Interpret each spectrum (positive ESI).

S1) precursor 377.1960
83.0498 / 164 = C5H7O+, 95.0858 / 169 = C7H11+
107.0859 / 171 = C8H11+, 133.1015 / 171 = C10H13+
159.1168 / 166 = C12H15+, 271.1698 / 291 = C18H23O2+
281.1539 / 233 = C19H21O2+ (loss of C2H8O4), 295.1690 / 175
299.1638 / 386, 313.1799 / 330 = C20H25O3+ (loss of CH2O2 + H2O)
331.1909 / 214 = C20H27O4+ (loss of CH2O2), 341.1745 / 840
359.1845 / 1000, 377.1956 / 771 = C21H29O6+ (precursor)
-> Likely formula C21H28O6 ([M+H]+, ion C21H29O6+). (p = 0.90). tR 8.4 min.

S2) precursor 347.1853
93.0704 / 217 = C7H9+, 95.0861 / 261 = C7H11+
107.0861 / 234 = C8H11+, 119.0858 / 256 = C9H11+
133.1012 / 236 = C10H13+, 157.1013 / 234 = C12H13+
171.1169 / 234 = C13H15+, 269.1536 / 231 = C18H21O2+ (loss of C2H6O3)
283.1695 / 419 = C19H23O2+ (loss of CH2O2 + H2O), 287.1642 / 309 = C18H23O3+ (loss of C2H4O2)
301.1799 / 395 = C19H25O3+ (loss of CH2O2), 311.1643 / 341 = C20H23O3+ (loss of 2 H2O)
329.1747 / 745, 347.1852 / 1000 = C20H27O5+ (precursor)
-> Ion formula C20H27O5+; adduct and structure open. (p = 1.00). tR 8.4 min.

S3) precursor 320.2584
96.0812 / 27 = C6H10N+, 98.0969 / 60 = C6H12N+
114.0916 / 75 = C6H12NO+, 115.0992 / 33
138.1276 / 27 = C9H16N+, 156.1384 / 636 = C9H18NO+
175.1119 / 28 = C12H15O+, 239.1430 / 24
243.1377 / 26, 257.1537 / 83
285.1484 / 79, 303.1598 / 172
303.1947 / 24, 320.2584 / 1000 = C20H34NO2+ (precursor)
-> Likely formula C20H33NO2 ([M+H]+, ion C20H34NO2+). (p = 0.87). tR 8.4 min.

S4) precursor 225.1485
81.0705 / 10 = C6H9+, 83.0861 / 10 = C6H11+
95.0860 / 7 = C7H11+, 100.1125 / 60
107.0859 / 9 = C8H11+, 109.0651 / 14 = C7H9O+
109.1016 / 8 = C8H13+, 121.1014 / 9 = C9H13+
125.0963 / 51 = C8H13O+, 143.1179 / 12
167.1067 / 138 = C10H15O2+ (loss of C3H6O), 207.1381 / 15 = C13H19O2+ (loss of H2O)
210.1249 / 14 = C12H18O3+•, 225.1485 / 1000 = C13H21O3+ (precursor)
-> Likely formula C13H20O3 ([M+H]+, ion C13H21O3+). (p = 0.83). tR 8.5 min.

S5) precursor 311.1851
107.0860 / 114 = C8H11+, 121.1014 / 100 = C9H13+
127.0753 / 85 = C7H11O2+, 133.1014 / 102 = C10H13+
147.1169 / 91 = C11H15+, 163.1118 / 97 = C11H15O+
181.1222 / 106 = C11H17O2+, 187.1120 / 96
209.1172 / 1000 = C12H17O3+, 237.1118 / 777
255.1221 / 137, 265.1804 / 267 = C16H25O3+ (loss of CH2O2)
293.1769 / 233, 294.1780 / 94
-> Likely formula C17H26O5 ([M+H]+, ion C17H27O5+). (p = 0.86). tR 8.5 min.

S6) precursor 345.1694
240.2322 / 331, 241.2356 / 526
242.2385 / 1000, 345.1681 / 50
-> Ion formula C20H25O5+; adduct and structure open. A better scan would help confirm this. Much of the strong signal is not assigned to this ion. tR 8.5 min.

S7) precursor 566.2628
81.0704 / 250 = C6H9+, 91.0547 / 358 = C7H7+
105.0703 / 324 = C8H9+, 119.0858 / 460 = C9H11+
121.1015 / 572 = C9H13+, 131.0856 / 421 = C10H11+
133.1013 / 938 = C10H13+, 135.1169 / 374 = C10H15+
145.1012 / 362, 147.1169 / 682 = C11H15+
171.1168 / 367 = C13H15+, 213.1638 / 1000 = C16H21+
231.1745 / 925 = C16H23O+, 323.2225 / 253 = C19H31O4+
-> A weak lead: SQMG 16:4, C25H40O11S, [M+NH4]+. (p = 0.56). tR 8.6 min.

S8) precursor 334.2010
133.1014 / 124 = C10H13+, 135.1168 / 109 = C10H15+
157.1015 / 103 = C12H13+, 215.1431 / 240 = C15H19O+
217.1586 / 226 = C15H21O+, 243.1382 / 314 = C16H19O2+ (loss of C3H9NO2)
253.1593 / 135 = C18H21O+ (loss of CH7NO3), 257.1536 / 198 = C17H21O2+ (loss of C2H7NO2)
271.1694 / 279 = C18H23O2+ (loss of CH5NO2), 274.1878 / 129
281.1537 / 113 = C19H21O2+ (loss of 2 H2O + NH3), 299.1640 / 477
317.1745 / 1000, 334.2026 / 683 = C19H28NO4+ (precursor)
-> Likely formula C19H24O4 ([M+NH4]+, ion C19H28NO4+). (p = 0.94). tR 8.7 min.

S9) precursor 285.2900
109.1015 / 31, 239.1432 / 36
240.2323 / 1000 = C15H30NO+ (loss of C2H7N), 253.0434 / 31
285.2901 / 502 = C17H37N2O+ (precursor)
-> [M+H]+ of C17H36N2O; probably N-[3-(Dimethylamino)propyl]dodecanamide, CCCCCCCCCCCC(=O)NCCCN(C)C or a near isomer. (p = 0.73). tR 8.7 min.
Possible structures for C17H36N2O [M+H]+ (probability): N-[3-(Dimethylamino)propyl]dodecanamide, CCCCCCCCCCCC(=O)NCCCN(C)C, p=0.73; other, p=0.27

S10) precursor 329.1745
133.1011 / 131 = C10H13+, 157.1012 / 163 = C12H13+
159.1165 / 127 = C12H15+, 177.0342 / 180
183.1168 / 124 = C14H15+, 223.1483 / 152 = C17H19+
227.1181 / 193, 255.1127 / 389
255.9523 / 375, 269.1544 / 208 = C18H21O2+ (loss of C2H4O2)
283.1698 / 315 = C19H23O2+ (loss of CH2O2), 297.1230 / 445
311.1644 / 333 = C20H23O3+ (loss of H2O), 329.1748 / 1000 = C20H25O4+ (precursor)
-> Ion formula C20H25O4+; adduct and structure open. (p = 1.00). tR 8.7 min.

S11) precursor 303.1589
175.1119 / 90 = C12H15O+, 201.0911 / 186 = C13H13O2+
202.0992 / 152 = C13H14O2+•, 203.1069 / 314 = C13H15O2+
227.1068 / 151 = C15H15O2+ (loss of C3H8O2), 240.2323 / 143
241.2356 / 254, 242.2386 / 898
243.1379 / 227 = C16H19O2+ (loss of C2H4O2), 245.1173 / 702 = C15H17O3+ (loss of C3H6O)
257.1539 / 142 = C17H21O2+ (loss of CH2O2), 261.1487 / 194 = C16H21O3+ (loss of C2H2O)
285.1490 / 167 = C18H21O3+ (loss of H2O), 303.1593 / 1000 = C18H23O4+ (precursor)
-> Ion formula C18H23O4+; adduct and structure open. (p = 0.99). tR 8.8 min.

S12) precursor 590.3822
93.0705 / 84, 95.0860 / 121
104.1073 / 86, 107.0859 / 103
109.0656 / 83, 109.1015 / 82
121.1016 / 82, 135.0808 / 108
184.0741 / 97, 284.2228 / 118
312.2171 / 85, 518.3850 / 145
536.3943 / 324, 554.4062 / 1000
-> Precursor loses HCl to 554.4062. Small ions: 135.0808 C9H11O+, 121.1016 C9H13+, 109.1015 C8H13+, 109.0656 C7H9O+, 107.0859 C8H11+, 104.1073 C5H14NO+, 95.0860 C7H11+, 93.0705 C7H9+. No formula scored well. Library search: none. tR 8.8 min.

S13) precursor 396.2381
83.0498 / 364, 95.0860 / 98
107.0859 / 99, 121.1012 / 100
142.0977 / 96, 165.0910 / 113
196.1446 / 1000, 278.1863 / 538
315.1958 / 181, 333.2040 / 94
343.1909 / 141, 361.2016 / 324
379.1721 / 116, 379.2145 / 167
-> Likely formula C21H30O6 ([M+NH4]+, ion C21H34NO6+). tR 8.8 min.

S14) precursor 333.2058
95.0861 / 619 = C7H11+, 107.0859 / 524 = C8H11+
109.1015 / 623 = C8H13+, 119.0859 / 465 = C9H11+
145.1012 / 550, 157.1011 / 461 = C12H13+
159.1168 / 676 = C12H15+, 173.1324 / 489 = C13H17+
287.1643 / 491 = C18H23O3+ (loss of C2H6O), 287.2007 / 521 = C19H27O2+ (loss of CH2O2)
297.1856 / 504 = C20H25O2+ (loss of 2 H2O), 315.1591 / 731
315.1961 / 1000 = C20H27O3+ (loss of H2O), 333.2068 / 849 = C20H29O4+ (precursor)
-> Likely formula C20H28O4 ([M+H]+, ion C20H29O4+). (p = 0.87). tR 8.8 min.

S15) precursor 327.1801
179.1068 / 42 = C11H15O2+, 197.1535 / 38
207.1017 / 1000 = C12H15O3+, 235.0965 / 333
253.1067 / 263, 291.1597 / 35
-> Likely formula C17H26O6 ([M+H]+, ion C17H27O6+). (p = 0.84). tR 8.8 min.

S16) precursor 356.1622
107.0858 / 79 = C8H11+, 149.0961 / 70 = C10H13O+
151.0754 / 294 = C9H11O2+, 177.0550 / 115 = C10H9O3+
177.0914 / 76 = C11H13O2+, 215.1435 / 72 = C15H19O+
219.1016 / 342 = C13H15O3+, 243.1381 / 591 = C16H19O2+
245.1169 / 144, 261.1489 / 302 = C16H21O3+ (loss of C2H6ClNO)
285.1500 / 92, 303.1592 / 1000
321.1693 / 146, 339.1356 / 172
-> Best ion formula, uncertain: C18H27ClNO4+. (p = 0.76). tR 8.8 min.

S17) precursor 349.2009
95.0861 / 321 = C7H11+, 107.0861 / 270 = C8H11+
121.1010 / 263 = C9H13+, 145.1011 / 249
147.1169 / 245 = C11H15+, 153.0159 / 313
159.1170 / 292 = C12H15+, 171.1165 / 256 = C13H15+
271.1683 / 279, 285.1853 / 580 = C19H25O2+ (loss of CH2O2 + H2O)
303.1959 / 353 = C19H27O3+ (loss of CH2O2), 313.1798 / 392 = C20H25O3+ (loss of 2 H2O)
331.1903 / 679, 349.2009 / 1000 = C20H29O5+ (precursor)
-> Likely formula C20H28O5 ([M+H]+, ion C20H29O5+). (p = 0.84). tR 8.8 min.

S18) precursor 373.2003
81.0704 / 143 = C6H9+, 107.0863 / 172 = C8H11+
115.0869 / 879, 119.0856 / 178 = C9H11+
133.1018 / 160 = C10H13+, 145.1012 / 143
157.1016 / 147 = C12H13+, 171.1168 / 150 = C13H15+
309.1849 / 202 = C21H25O2+ (loss of CH2O2 + H2O), 327.1966 / 188 = C21H27O3+ (loss of CH2O2)
337.1796 / 147, 355.1526 / 156
355.1908 / 310 = C22H27O4+ (loss of H2O), 373.2002 / 1000 = C22H29O5+ (precursor)
-> Ion formula C22H29O5+; adduct and structure open. (p = 0.98). tR 8.8 min.

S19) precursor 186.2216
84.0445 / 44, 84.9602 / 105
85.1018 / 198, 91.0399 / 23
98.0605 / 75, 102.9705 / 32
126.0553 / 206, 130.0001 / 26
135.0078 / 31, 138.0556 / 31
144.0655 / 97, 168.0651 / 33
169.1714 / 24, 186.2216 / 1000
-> Ion formula C12H28N+; adduct and structure open. tR 8.8 min.

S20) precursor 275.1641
157.1009 / 235 = C12H13+, 159.1172 / 251 = C12H15+
161.0958 / 238 = C11H13O+, 173.0961 / 294 = C12H13O+
173.1327 / 232 = C13H17+, 187.1115 / 246 = C13H15O+ (loss of C4H8O2)
201.1276 / 229 = C14H17O+ (loss of C3H6O2), 211.1476 / 241
215.1074 / 229 = C14H15O2+ (loss of C3H8O), 215.1431 / 463 = C15H19O+ (loss of C2H4O2)
229.1230 / 296 = C15H17O2+ (loss of C2H6O), 229.1586 / 844 = C16H21O+ (loss of CH2O2)
257.1534 / 1000, 275.1642 / 994 = C17H23O3+ (precursor)
-> Ion formula C17H23O3+; adduct and structure open. (p = 1.00). tR 8.8 min.

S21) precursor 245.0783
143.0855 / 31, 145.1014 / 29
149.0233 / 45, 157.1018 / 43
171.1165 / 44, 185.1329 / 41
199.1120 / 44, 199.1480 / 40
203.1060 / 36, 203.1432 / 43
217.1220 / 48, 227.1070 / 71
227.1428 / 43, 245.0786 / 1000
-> Best ion formula, uncertain: C12H14NaO4+. tR 8.9 min.

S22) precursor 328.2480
81.0704 / 53 = C6H9+, 95.0860 / 59 = C7H11+
98.0605 / 36, 98.0968 / 34
99.0809 / 47 = C6H11O+, 123.0806 / 45 = C8H11O+
140.1070 / 305 = C8H14NO+, 141.0910 / 46 = C8H13O2+
158.1175 / 1000 = C8H16NO2+, 176.1281 / 436 = C8H18NO3+
310.2375 / 125, 328.2482 / 295 = C18H34NO4+ (precursor)
-> [M+H]+ of C18H33NO4; probably CC(C)CC1NC(=O)CCCCCCCC(C)OC(=O)CC1O or a near isomer. (p = 0.77). tR 8.9 min.
Possible structures for C18H33NO4 [M+H]+ (probability): CC(C)CC1NC(=O)CCCCCCCC(C)OC(=O)CC1O, p=0.32; other, p=0.68

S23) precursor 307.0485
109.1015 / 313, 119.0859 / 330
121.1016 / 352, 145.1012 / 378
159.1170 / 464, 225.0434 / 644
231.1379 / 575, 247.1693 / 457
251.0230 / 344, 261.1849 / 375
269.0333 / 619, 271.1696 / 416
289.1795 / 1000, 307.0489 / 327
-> Small ions: 121.1016 C9H13+, 119.0859 C9H11+, 109.1015 C8H13+. No formula scored well. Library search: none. tR 8.9 min.

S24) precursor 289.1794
119.0856 / 176 = C9H11+, 121.1012 / 193 = C9H13+
145.1011 / 238, 159.1169 / 178 = C12H15+
171.1171 / 172 = C13H15+, 173.0960 / 220 = C12H13O+
187.1120 / 262 = C13H15O+, 229.1225 / 192 = C15H17O2+ (loss of C3H8O)
229.1583 / 218, 243.1379 / 245 = C16H19O2+ (loss of C2H6O)
243.1743 / 416 = C17H23O+ (loss of CH2O2), 271.1331 / 198
271.1691 / 477, 289.1797 / 1000 = C18H25O3+ (precursor)
-> Ion formula C18H25O3+; adduct and structure open. (p = 0.95). tR 8.9 min.

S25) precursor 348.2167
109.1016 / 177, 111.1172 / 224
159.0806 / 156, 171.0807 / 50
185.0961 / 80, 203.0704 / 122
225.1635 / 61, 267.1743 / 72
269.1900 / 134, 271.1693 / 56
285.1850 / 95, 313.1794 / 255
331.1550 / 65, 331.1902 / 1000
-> Likely formula C20H26O4 ([M+NH4]+, ion C20H30NO4+). tR 8.9 min.

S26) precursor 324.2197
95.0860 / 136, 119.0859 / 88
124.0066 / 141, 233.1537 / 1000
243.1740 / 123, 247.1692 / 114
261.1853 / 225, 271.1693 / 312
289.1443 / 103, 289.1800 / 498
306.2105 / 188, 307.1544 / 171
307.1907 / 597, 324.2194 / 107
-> Reads as calcium adduct ion (CaC17H34NO2+). (p = 0.53). tR 8.9 min.

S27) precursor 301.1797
107.0858 / 133 = C8H11+, 121.1017 / 212 = C9H13+
135.0805 / 189 = C9H11O+, 145.1009 / 140
157.1015 / 146 = C12H13+, 199.1121 / 115 = C14H15O+
213.1274 / 130 = C15H17O+ (loss of C4H8O2), 240.2323 / 1000
241.1217 / 135, 255.1381 / 240 = C17H19O2+ (loss of C2H6O)
255.1741 / 200, 283.1334 / 225
283.1694 / 217 = C19H23O2+ (loss of H2O), 301.1801 / 851 = C19H25O3+ (precursor)
-> Ion formula C19H25O3+; adduct and structure open. (p = 1.00). tR 9.0 min.

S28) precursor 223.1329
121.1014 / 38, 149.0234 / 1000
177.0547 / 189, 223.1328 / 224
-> Likely formula C13H18O3 ([M+H]+, ion C13H19O3+). Much of the strong signal is not assigned to this ion. tR 9.0 min.

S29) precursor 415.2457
81.0705 / 158 = C6H9+, 83.0862 / 272 = C6H11+
98.9846 / 608 = H4O4P+, 101.0967 / 272 = C6H13O+
124.9998 / 206 = C2H6O4P+, 143.0105 / 1000 = C2H8O5P+
197.0574 / 184 = C6H14O5P+, 199.0731 / 892 = C6H16O5P+
243.0993 / 852 = C8H20O6P+, 297.1462 / 456 = C12H26O6P+
299.1622 / 271 = C12H28O6P+, 315.1573 / 180 = C12H28O7P+
397.2441 / 216, 415.2503 / 156 = C18H40O8P+ (precursor)
-> [M+H]+ of C18H39O8P; best candidate, uncertain: bis(2-butoxyethyl) 2-(3-hydroxybutoxy)ethyl phosphate, CCCCOCCOP(=O)(OCCOCCCC)OCCOCCC(C)O. (p = 0.57). tR 9.1 min.
Possible structures for C18H39O8P [M+H]+ (probability): bis(2-butoxyethyl) 2-(3-hydroxybutoxy)ethyl phosphate, CCCCOCCOP(=O)(OCCOCCCC)OCCOCCC(C)O, p=0.57; bis(2-butoxyethyl) 2-(4-hydroxybutoxy)ethyl phosphate, CCCCOCCOP(=O)(OCCOCCCC)OCCOCCCCO, p=0.10; bis(2-butoxyethyl) 2-(1-hydroxybutoxy)ethyl phosphate, CCCCOCCOP(=O)(OCCOCCCC)OCCOC(O)CCC, p=0.05; bis(2-butoxyethyl) 2-(2-hydroxybutoxy)ethyl phosphate, CCCCOCCOP(=O)(OCCOCCCC)OCCOCC(O)CC (in silico), p=0.04; other, p=0.24

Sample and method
Source given for the study: environmental samples
MS platform: Q Exactive
Study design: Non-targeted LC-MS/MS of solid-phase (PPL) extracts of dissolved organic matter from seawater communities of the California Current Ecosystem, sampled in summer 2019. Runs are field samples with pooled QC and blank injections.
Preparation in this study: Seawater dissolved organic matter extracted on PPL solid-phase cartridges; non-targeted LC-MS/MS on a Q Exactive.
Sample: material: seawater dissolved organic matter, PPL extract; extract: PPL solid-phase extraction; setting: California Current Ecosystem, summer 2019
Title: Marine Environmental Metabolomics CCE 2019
